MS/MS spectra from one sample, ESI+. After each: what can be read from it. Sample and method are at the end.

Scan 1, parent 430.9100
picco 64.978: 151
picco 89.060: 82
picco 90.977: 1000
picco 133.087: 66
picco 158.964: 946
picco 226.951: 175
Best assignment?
Reads as inorganic or metal-containing ion. RT 6.1 min.

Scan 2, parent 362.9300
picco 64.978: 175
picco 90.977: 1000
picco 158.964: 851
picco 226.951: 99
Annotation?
Likely salt cluster ion: C2H9O10SNa6+. RT 6.1 min.

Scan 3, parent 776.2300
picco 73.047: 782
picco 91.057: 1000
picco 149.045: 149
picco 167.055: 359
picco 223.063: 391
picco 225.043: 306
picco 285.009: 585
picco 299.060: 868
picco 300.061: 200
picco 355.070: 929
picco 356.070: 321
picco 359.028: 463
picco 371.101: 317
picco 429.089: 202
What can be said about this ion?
Reads as siloxane background ion. RT 6.2 min.

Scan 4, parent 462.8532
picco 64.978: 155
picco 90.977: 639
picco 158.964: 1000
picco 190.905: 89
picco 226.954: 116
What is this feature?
Likely salt cluster ion: C4H8O10Cl2Na6K+. RT 6.2 min.

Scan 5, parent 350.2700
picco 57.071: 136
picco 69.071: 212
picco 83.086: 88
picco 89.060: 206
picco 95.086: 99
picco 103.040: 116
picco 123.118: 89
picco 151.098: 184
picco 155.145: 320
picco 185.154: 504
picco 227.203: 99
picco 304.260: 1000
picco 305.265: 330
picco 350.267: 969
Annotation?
Tentative composition C21H36NO3+. The call may need more than this one scan. RT 6.2 min.

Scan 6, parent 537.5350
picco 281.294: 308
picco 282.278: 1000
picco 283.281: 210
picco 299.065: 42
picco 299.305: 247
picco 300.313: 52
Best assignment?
Likely N-[2-(hexadecanoylamino)ethyl]hexadecanamide, CCCCCCCCCCCCCCCC(=O)NCCNC(=O)CCCCCCCCCCCCCCC or a close isomer (C34H68N2O2, [M+H]+). Likely class: Fatty Acyls. RT 6.2 min.
Annotated peaks: 281.294: C18H37N2+ | 282.278: C18H36NO+ | 299.305: C18H39N2O+
Possible structures for C34H68N2O2 [M+H]+ (probability): 71% N-[2-(hexadecanoylamino)ethyl]hexadecanamide, CCCCCCCCCCCCCCCC(=O)NCCNC(=O)CCCCCCCCCCCCCCC | 4% 2-hexyl-N-[2-(2-hexyldecanoylamino)ethyl]decanamide, CCCCCCCCC(CCCCCC)C(=O)NCCNC(=O)C(CCCCCC)CCCCCCCC | 25% not listed

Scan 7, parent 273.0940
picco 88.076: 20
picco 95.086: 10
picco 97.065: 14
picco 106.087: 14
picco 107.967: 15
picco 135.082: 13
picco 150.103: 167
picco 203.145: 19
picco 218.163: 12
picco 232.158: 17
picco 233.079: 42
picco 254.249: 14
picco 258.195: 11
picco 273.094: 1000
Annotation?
No formula scored well. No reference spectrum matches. RT 6.2 min.

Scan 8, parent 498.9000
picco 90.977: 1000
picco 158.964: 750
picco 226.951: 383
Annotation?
Likely salt cluster ion: C7H3O10F6Na6+. RT 6.2 min.

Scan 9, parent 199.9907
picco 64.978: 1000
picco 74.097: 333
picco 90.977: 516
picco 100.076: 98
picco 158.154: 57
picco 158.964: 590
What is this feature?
Reads as inorganic or metal-containing ion. RT 6.2 min.

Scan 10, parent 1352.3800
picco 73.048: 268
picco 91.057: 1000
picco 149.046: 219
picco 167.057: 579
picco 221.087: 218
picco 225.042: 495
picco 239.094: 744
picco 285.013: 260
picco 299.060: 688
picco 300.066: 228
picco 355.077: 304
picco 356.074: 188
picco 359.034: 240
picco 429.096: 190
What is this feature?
Reads as siloxane background ion. RT 6.3 min.

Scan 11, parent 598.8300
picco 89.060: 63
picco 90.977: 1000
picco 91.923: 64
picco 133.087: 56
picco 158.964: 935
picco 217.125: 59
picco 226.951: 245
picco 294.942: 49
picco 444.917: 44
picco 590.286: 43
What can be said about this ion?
Reads as inorganic or metal-containing ion. RT 6.3 min.

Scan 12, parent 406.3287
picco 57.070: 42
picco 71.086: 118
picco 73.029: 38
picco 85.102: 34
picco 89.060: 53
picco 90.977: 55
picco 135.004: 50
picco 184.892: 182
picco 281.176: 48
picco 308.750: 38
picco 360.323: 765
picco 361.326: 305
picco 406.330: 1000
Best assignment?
Tentative composition C23H45NNaO3+. This ion alone may not settle the call. RT 6.3 min.
Annotated peaks: 57.070: C4H9+ | 71.086: C5H11+ | 73.029: C3H5O2+ | 85.102: C6H13+ | 360.323: C22H43NNaO+ | 406.330: C23H45NNaO3+ (precursor)

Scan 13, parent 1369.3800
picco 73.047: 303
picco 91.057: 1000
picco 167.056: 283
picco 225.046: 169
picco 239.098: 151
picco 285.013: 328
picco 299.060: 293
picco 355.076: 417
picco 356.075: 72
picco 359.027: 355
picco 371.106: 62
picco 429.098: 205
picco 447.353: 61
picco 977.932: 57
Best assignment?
Reads as siloxane background ion. RT 6.3 min.

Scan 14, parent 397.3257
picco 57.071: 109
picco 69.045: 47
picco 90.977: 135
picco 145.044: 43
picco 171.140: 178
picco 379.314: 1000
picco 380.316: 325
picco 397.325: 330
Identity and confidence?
Precursor loses H2O to 379.314. No formula scored well. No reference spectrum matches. RT 6.3 min.

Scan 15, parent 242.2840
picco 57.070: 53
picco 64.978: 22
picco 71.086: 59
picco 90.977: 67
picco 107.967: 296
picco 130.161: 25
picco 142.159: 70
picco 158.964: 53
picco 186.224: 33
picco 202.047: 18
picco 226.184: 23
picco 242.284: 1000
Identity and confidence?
Composition C16H36N+; not identified further. RT 6.3 min.

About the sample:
Acquired on: Q Exactive
Preparation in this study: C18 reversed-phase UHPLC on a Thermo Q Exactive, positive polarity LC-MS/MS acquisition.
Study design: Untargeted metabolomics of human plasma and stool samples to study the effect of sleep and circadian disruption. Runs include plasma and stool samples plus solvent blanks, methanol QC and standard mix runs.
Method: C18 RP-UHPLC, positive mode, Q Exactive
Run type: pooled QC
Title: ONR HumanStudy
Repository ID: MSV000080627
